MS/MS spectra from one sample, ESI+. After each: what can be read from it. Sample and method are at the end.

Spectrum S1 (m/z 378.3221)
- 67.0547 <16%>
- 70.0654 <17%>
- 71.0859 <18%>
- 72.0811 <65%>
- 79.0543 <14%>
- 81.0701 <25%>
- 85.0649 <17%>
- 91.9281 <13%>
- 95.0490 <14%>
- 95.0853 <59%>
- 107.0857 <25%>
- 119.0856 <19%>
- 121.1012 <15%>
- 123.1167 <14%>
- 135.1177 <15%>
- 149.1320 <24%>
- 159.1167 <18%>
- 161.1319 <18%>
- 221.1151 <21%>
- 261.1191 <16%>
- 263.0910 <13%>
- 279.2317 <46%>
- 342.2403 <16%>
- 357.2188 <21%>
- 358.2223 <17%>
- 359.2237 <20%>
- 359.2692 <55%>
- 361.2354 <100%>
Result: Best ion formula, uncertain: C20H44NO5+. This scan alone may not settle the call. RT 3.7 min.
Annotated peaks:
  m/z 67.0547 C5H7+
  m/z 71.0859 C5H11+
  m/z 79.0543 C6H7+
  m/z 81.0701 C6H9+
  m/z 85.0649 C5H9O+
  m/z 95.0490 C6H7O+
  m/z 95.0853 C7H11+
  m/z 107.0857 C8H11+
  m/z 119.0856 C9H11+
  m/z 121.1012 C9H13+
  m/z 123.1167 C9H15+
  m/z 135.1177 C10H15+
  m/z 149.1320 C11H17+
  m/z 159.1167 C12H15+
  m/z 161.1319 C12H17+
  m/z 279.2317 C18H31O2+ (C2H13NO3 lost)

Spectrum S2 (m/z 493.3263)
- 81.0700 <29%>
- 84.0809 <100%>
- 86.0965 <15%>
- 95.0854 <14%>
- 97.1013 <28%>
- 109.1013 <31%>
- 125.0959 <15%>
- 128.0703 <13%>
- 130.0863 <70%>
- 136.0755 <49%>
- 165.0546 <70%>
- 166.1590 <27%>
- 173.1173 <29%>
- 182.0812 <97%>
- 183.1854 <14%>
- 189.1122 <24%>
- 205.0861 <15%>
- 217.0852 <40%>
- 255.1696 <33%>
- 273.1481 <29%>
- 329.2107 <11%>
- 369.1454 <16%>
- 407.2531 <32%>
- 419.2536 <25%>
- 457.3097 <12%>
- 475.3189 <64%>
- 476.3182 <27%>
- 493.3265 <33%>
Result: Likely formula C27H44N2O6 ([M+H]+, ion C27H45N2O6+). RT 3.7 min.
Annotated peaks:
  m/z 81.0700 C6H9+
  m/z 84.0809 C5H10N+
  m/z 86.0965 C5H12N+
  m/z 95.0854 C7H11+
  m/z 97.1013 C7H13+
  m/z 109.1013 C8H13+
  m/z 125.0959 C8H13O+
  m/z 128.0703 C6H10NO2+
  m/z 130.0863 C6H12NO2+
  m/z 136.0755 C8H10NO+
  m/z 165.0546 C9H9O3+
  m/z 166.1590 C11H20N+
  m/z 173.1173 C9H17O3+
  m/z 182.0812 C9H12NO3+
  m/z 183.1854 C11H23N2+
  m/z 189.1122 C9H17O4+
  m/z 205.0861 C12H13O3+
  m/z 217.0852 C13H13O3+
  m/z 255.1696 C13H23N2O3+
  m/z 273.1481 C17H21O3+
  m/z 329.2107 C21H29O3+ (C6H16N2O3 lost)
  m/z 407.2531 C22H35N2O5+ (C5H10O lost)
  m/z 419.2536 C23H35N2O5+ (C4H10O lost)
  m/z 457.3097 C27H41N2O4+ (2 H2O lost)
  m/z 475.3189 C27H43N2O5+ (H2O lost)
  m/z 493.3265 precursor

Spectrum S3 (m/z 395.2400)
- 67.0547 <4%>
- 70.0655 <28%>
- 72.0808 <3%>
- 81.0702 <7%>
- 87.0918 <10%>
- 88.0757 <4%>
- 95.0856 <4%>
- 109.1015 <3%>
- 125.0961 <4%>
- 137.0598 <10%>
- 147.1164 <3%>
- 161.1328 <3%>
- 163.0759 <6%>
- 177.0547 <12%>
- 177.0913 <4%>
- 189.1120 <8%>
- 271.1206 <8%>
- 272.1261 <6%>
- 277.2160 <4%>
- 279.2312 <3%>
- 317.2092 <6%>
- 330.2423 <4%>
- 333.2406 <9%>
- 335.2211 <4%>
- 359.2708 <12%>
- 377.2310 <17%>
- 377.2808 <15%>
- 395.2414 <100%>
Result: Precursor loses H2O to 377.2310, C2H4O2 to 335.2211. Low-mass fragments fit 161.1328 C12H17+, 147.1164 C11H15+, 109.1015 C8H13+, 95.0856 C7H11+, 88.0757 C4H10NO+, 87.0918 C4H11N2+, 81.0702 C6H9+, 72.0808 C4H10N+, 70.0655 C4H8N+, 67.0547 C5H7+. Possible markers: 70.0655 (proline immonium). RT 3.8 min.

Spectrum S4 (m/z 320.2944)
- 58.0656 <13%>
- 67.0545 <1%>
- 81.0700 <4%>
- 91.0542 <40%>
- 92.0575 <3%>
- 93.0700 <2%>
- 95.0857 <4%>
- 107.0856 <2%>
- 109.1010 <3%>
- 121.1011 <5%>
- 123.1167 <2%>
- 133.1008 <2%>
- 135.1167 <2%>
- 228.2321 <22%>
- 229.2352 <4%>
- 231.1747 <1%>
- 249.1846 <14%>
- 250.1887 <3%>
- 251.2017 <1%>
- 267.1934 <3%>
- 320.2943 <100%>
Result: Likely formula C21H38NO ([M]+, ion C21H38NO+). Likely class: Benzene and substituted derivatives. RT 3.8 min.
Annotated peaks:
  m/z 58.0656 C3H8N+
  m/z 81.0700 C6H9+
  m/z 91.0542 C7H7+
  m/z 93.0700 C7H9+
  m/z 95.0857 C7H11+
  m/z 107.0856 C8H11+
  m/z 109.1010 C8H13+
  m/z 121.1011 C9H13+ (C12H25NO lost)
  m/z 123.1167 C9H15+ (C12H23NO lost)
  m/z 133.1008 C10H13+ (C11H25NO lost)
  m/z 135.1167 C10H15+ (C11H23NO lost)
  m/z 228.2321 C14H30NO+ (C7H8 lost)
  m/z 320.2943 precursor
Candidates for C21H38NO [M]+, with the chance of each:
  benzyl-(12-hydroxydodecyl)-dimethylazanium, C[N+](C)(CCCCCCCCCCCCO)Cc1ccccc1 49%
  benzyl-(11-hydroxydodecyl)-dimethylazanium, CC(O)CCCCCCCCCC[N+](C)(C)Cc1ccccc1 8%
  benzyl-(2-hydroxydodecyl)-dimethylazanium, CCCCCCCCCCC(O)C[N+](C)(C)Cc1ccccc1 5%
  something else 38%

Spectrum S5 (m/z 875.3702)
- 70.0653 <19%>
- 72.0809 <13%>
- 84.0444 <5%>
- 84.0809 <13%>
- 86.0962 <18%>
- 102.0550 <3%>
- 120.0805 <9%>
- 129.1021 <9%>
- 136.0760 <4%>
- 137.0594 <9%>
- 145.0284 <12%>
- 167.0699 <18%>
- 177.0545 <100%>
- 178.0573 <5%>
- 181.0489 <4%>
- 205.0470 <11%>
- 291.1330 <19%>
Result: Low-mass fragments fit 120.0805 C8H10N+, 86.0962 C5H12N+, 84.0809 C5H10N+, 72.0809 C4H10N+, 70.0653 C4H8N+. Possible markers: 86.0962 (leucine or isoleucine immonium), 70.0653 (proline immonium). RT 3.8 min.

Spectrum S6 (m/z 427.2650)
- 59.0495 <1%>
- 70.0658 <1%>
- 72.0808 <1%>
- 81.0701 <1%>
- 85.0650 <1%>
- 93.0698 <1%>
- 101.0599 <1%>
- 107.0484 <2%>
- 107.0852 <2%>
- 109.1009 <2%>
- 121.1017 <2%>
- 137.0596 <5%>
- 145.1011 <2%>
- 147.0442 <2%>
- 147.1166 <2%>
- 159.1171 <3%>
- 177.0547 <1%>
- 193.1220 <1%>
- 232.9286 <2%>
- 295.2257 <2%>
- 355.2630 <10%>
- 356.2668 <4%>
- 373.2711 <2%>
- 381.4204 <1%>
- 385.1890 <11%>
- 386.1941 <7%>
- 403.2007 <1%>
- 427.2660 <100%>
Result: Precursor loses C5H8O4 to 295.2257. Low-mass fragments fit 159.1171 C12H15+, 147.1166 C11H15+, 145.1011 C11H13+, 121.1017 C9H13+, 109.1009 C8H13+, 107.0852 C8H11+, 93.0698 C7H9+, 81.0701 C6H9+, 72.0808 C4H10N+, 70.0658 C4H8N+, 59.0495 C3H7O+. RT 3.7 min.

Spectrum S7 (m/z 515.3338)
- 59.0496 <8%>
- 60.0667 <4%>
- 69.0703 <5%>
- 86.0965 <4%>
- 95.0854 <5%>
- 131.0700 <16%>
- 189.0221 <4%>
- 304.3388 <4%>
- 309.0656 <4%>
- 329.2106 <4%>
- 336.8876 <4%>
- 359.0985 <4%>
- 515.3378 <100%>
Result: Low-mass fragments fit 95.0854 C7H11+, 86.0965 C5H12N+, 69.0703 C5H9+, 59.0496 C3H7O+. Possible markers: 86.0965 (leucine or isoleucine immonium). RT 3.8 min.

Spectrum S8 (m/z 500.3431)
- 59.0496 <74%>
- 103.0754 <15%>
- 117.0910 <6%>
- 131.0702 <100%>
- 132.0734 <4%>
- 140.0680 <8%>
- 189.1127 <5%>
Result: Likely formula C23H46O10 ([M+NH4]+, ion C23H50NO10+). RT 3.7 min.
Annotated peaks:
  m/z 59.0496 C3H7O+
  m/z 103.0754 C5H11O2+
  m/z 117.0910 C6H13O2+
  m/z 131.0702 C6H11O3+
  m/z 189.1127 C9H17O4+

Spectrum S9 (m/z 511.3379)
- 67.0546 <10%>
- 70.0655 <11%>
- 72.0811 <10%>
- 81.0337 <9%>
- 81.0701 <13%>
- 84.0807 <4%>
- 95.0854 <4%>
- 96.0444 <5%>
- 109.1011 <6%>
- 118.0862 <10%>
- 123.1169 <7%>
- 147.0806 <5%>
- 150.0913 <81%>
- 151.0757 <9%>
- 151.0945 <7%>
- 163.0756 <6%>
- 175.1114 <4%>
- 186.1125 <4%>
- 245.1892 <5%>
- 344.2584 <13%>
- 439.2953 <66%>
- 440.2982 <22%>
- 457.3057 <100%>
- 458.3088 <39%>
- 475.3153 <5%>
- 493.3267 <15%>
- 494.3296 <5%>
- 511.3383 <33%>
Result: Likely formula C27H46N2O7 ([M+H]+, ion C27H47N2O7+). This scan alone may not settle the call. RT 3.8 min.
Annotated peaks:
  m/z 67.0546 C5H7+
  m/z 70.0655 C4H8N+
  m/z 72.0811 C4H10N+
  m/z 81.0337 C5H5O+
  m/z 81.0701 C6H9+
  m/z 84.0807 C5H10N+
  m/z 95.0854 C7H11+
  m/z 96.0444 C5H6NO+
  m/z 109.1011 C8H13+
  m/z 118.0862 C5H12NO2+
  m/z 123.1169 C9H15+
  m/z 147.0806 C10H11O+
  m/z 150.0913 C9H12NO+
  m/z 151.0757 C9H11O2+
  m/z 163.0756 C10H11O2+
  m/z 175.1114 C12H15O+
  m/z 186.1125 C9H16NO3+
  m/z 245.1892 C17H25O+
  m/z 344.2584 C22H34NO2+ (C5H13NO5 lost)
  m/z 439.2953 C27H39N2O3+ (H8O4 lost)
  m/z 457.3057 C27H41N2O4+ (3 H2O lost)
  m/z 475.3153 C27H43N2O5+ (2 H2O lost)
  m/z 493.3267 C27H45N2O6+ (H2O lost)
  m/z 511.3383 precursor

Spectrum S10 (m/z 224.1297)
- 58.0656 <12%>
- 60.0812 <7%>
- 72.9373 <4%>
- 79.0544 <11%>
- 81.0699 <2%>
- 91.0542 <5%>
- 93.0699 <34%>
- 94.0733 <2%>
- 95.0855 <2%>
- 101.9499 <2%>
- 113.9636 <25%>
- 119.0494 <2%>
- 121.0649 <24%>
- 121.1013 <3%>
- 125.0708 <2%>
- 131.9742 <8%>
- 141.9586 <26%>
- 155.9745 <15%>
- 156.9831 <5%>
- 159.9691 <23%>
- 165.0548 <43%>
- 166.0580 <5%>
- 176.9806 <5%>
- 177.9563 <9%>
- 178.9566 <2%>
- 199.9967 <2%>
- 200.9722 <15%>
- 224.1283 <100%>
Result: Best ion formula, uncertain: C12H18NO3+. This scan alone may not settle the call. RT 3.8 min.
Annotated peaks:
  m/z 58.0656 C3H8N+ (C9H10O3 lost)
  m/z 60.0812 C3H10N+ (C9H8O3 lost)
  m/z 79.0544 C6H7+ (C6H11NO3 lost)
  m/z 81.0699 C6H9+ (C6H9NO3 lost)
  m/z 91.0542 C7H7+ (C5H11NO3 lost)
  m/z 93.0699 C7H9+ (C5H9NO3 lost)
  m/z 95.0855 C7H11+ (C5H7NO3 lost)
  m/z 119.0494 C8H7O+ (C4H11NO2 lost)
  m/z 121.0649 C8H9O+ (C4H9NO2 lost)
  m/z 121.1013 C9H13+ (C3H5NO3 lost)
  m/z 165.0548 C9H9O3+ (C3H9N lost)
  m/z 224.1283 precursor

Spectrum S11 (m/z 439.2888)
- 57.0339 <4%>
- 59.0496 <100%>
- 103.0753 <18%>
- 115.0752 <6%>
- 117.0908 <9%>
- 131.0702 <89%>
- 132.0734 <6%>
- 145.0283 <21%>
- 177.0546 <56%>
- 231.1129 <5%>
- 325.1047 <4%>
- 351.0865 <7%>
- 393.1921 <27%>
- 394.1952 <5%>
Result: Likely formula C21H42O9 ([M+H]+, ion C21H43O9+). RT 3.7 min.
Annotated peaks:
  m/z 57.0339 C3H5O+
  m/z 59.0496 C3H7O+
  m/z 103.0753 C5H11O2+
  m/z 115.0752 C6H11O2+
  m/z 117.0908 C6H13O2+
  m/z 131.0702 C6H11O3+
  m/z 145.0283 C9H5O2+
  m/z 177.0546 C10H9O3+
Candidates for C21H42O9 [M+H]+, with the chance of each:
  CC(O)COC(C)COC(C)COC(C)COC(C)COC(C)COC(C)C(=O)O (in silico) 15%
  CC(O)COC(C)COC(C)COC(C)COC(C)COC(C)COCCC(=O)O 9%
  something else 76%

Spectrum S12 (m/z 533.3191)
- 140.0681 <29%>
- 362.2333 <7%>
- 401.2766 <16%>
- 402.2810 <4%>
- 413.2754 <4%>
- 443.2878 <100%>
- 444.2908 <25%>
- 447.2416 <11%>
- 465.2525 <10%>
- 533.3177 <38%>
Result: Best ion formula, uncertain: C27H46N2NaO7+. This ion alone may not settle the call. RT 3.8 min.
Annotated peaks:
  m/z 140.0681 C5H11NNaO2+
  m/z 362.2333 C21H32NO4+ (C6H14NNaO3 lost)
  m/z 401.2766 C22H38N2NaO3+ (C5H8O4 lost)
  m/z 413.2754 C23H38N2NaO3+ (C4H8O4 lost)
  m/z 533.3177 precursor

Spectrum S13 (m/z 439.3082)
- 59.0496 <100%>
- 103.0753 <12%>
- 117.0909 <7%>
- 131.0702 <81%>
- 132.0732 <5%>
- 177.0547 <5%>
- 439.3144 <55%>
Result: Candidate ion formulas, none certain: C22H47O6S+ (score 0.14, explains 87%); C25H43O6+ (score 0.11, explains 87%). Low-mass fragments fit 59.0496 C3H7O+. RT 3.7 min.

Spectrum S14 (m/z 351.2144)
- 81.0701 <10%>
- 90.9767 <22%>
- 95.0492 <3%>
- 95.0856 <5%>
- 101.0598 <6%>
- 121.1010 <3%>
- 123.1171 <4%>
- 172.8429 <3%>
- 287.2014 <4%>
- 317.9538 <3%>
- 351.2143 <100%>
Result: Best ion formula, uncertain: C20H31O5+. This scan alone may not settle the call. RT 3.7 min.
Annotated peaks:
  m/z 81.0701 C6H9+
  m/z 95.0492 C6H7O+
  m/z 95.0856 C7H11+
  m/z 101.0598 C5H9O2+
  m/z 121.1010 C9H13+
  m/z 123.1171 C9H15+
  m/z 287.2014 C19H27O2+ (CH2O2 + H2O lost)
  m/z 351.2143 precursor

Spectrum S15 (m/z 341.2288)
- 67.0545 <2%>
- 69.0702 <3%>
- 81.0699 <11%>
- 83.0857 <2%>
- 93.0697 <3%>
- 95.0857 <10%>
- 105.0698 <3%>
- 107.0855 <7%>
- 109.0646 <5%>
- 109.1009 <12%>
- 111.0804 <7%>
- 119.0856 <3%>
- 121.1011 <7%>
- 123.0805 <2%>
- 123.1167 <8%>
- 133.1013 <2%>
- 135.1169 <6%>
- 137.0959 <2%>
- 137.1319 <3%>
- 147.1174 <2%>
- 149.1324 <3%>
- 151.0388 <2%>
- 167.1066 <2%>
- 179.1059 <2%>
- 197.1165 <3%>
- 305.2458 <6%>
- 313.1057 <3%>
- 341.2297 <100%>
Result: Best ion formula, uncertain: C19H33O5+. This scan alone may not settle the call. RT 3.8 min.
Annotated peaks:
  m/z 67.0545 C5H7+
  m/z 69.0702 C5H9+
  m/z 81.0699 C6H9+
  m/z 83.0857 C6H11+
  m/z 93.0697 C7H9+
  m/z 95.0857 C7H11+
  m/z 105.0698 C8H9+
  m/z 107.0855 C8H11+
  m/z 109.0646 C7H9O+
  m/z 109.1009 C8H13+
  m/z 111.0804 C7H11O+
  m/z 119.0856 C9H11+
  m/z 121.1011 C9H13+
  m/z 123.0805 C8H11O+
  m/z 123.1167 C9H15+
  m/z 133.1013 C10H13+
  m/z 135.1169 C10H15+
  m/z 137.0959 C9H13O+
  m/z 137.1319 C10H17+
  m/z 147.1174 C11H15+ (C8H18O5 lost)
  m/z 149.1324 C11H17+ (C8H16O5 lost)
  m/z 151.0388 C8H7O3+ (C11H26O2 lost)
  m/z 167.1066 C10H15O2+ (C9H18O3 lost)
  m/z 179.1059 C11H15O2+ (C8H18O3 lost)
  m/z 197.1165 C11H17O3+ (C8H16O2 lost)
  m/z 341.2297 precursor

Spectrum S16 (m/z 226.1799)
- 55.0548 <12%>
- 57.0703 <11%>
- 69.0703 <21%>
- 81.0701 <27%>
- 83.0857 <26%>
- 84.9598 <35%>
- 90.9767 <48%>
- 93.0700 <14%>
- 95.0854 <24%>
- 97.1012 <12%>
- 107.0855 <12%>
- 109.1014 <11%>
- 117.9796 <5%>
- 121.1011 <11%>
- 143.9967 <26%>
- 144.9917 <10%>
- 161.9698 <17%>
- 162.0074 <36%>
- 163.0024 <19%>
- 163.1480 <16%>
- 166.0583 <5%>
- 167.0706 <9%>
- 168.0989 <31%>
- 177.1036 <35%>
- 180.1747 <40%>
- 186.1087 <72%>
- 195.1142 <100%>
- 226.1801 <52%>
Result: Best ion formula, uncertain: C13H24NO2+. Some main peaks are unassigned, so the spectrum may be mixed. RT 3.7 min.

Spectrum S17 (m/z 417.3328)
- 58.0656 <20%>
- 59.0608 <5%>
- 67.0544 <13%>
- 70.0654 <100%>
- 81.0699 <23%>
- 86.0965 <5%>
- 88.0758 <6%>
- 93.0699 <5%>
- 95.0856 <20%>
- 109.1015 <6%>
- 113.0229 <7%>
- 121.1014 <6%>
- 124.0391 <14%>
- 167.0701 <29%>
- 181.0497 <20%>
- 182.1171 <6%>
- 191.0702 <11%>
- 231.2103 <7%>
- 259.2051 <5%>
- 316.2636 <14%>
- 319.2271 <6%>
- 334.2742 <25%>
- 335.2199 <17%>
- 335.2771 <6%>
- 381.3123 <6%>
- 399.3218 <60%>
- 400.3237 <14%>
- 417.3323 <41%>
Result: Candidate ion formulas, none certain: C22H45N2O5+ (score 0.87, explains 84%); C23H41N6O+ (score 0.12, explains 68%). Top candidate: [M+H]+ of C22H44N2O5. Assuming C22H45N2O5+: peaks explained: 399.3218 C22H43N2O4+, 381.3123 C22H41N2O3+, 334.2742 C21H36NO2+, 316.2636 C21H34NO+, 191.0702 C11H11O3+, 182.1171 C10H16NO2+, 181.0497 C9H9O4+, 167.0701 C9H11O3+, 124.0391 C6H6NO2+, 121.1014 C9H13+, 113.0229 C5H5O3+, 109.1015 C8H13+, 95.0856 C7H11+, 93.0699 C7H9+, 88.0758 C4H10NO+, 86.0965 C5H12N+, 81.0699 C6H9+, 70.0654 C4H8N+, 67.0544 C5H7+, 59.0608 C2H7N2+, 58.0656 C3H8N+. Precursor loses H2O to 399.3218. RT 3.6 min.

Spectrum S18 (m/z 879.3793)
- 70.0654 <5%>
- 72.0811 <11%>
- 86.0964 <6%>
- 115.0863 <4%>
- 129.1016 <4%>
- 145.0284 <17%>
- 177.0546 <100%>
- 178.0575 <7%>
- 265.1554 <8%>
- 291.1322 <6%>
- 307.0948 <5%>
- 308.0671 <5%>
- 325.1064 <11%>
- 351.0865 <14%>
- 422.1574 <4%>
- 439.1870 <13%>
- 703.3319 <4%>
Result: Likely formula C48H54N4O12 ([M+H]+, ion C48H55N4O12+). RT 3.8 min.
Annotated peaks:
  m/z 70.0654 C4H8N+
  m/z 72.0811 C4H10N+
  m/z 86.0964 C5H12N+
  m/z 115.0863 C5H11N2O+
  m/z 145.0284 C9H5O2+
  m/z 177.0546 C10H9O3+
  m/z 265.1554 C14H21N2O3+
  m/z 308.0671 C16H10N3O4+

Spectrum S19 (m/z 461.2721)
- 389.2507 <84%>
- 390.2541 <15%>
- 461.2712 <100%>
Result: [M+Na]+ of C21H42O9; a weak lead is CCCCCCOCCOCCOCCOCCOCCOCCOCCC(=O)O or something close to it. Likely class: Carboxylic acids and derivatives. RT 3.7 min.
Candidates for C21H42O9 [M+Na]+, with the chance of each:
  CCCCCCOCCOCCOCCOCCOCCOCCOCCC(=O)O 38%
  CC(O)COC(C)COC(C)COC(C)COC(C)COC(C)COCCC(=O)O 17%
  CC(O)COC(C)COC(C)COC(C)COC(C)COC(C)COC(C)C(=O)O (in silico) 3%
  something else 42%

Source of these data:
Organism: Mus musculus
Acquired on: Q Exactive
Study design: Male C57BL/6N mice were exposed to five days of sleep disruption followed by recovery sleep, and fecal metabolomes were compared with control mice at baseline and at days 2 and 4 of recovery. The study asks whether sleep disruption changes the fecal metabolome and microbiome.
Strain: C57BL/6N
Material: feces
Method: C18 UHPLC, Q Exactive, positive mode
Dataset: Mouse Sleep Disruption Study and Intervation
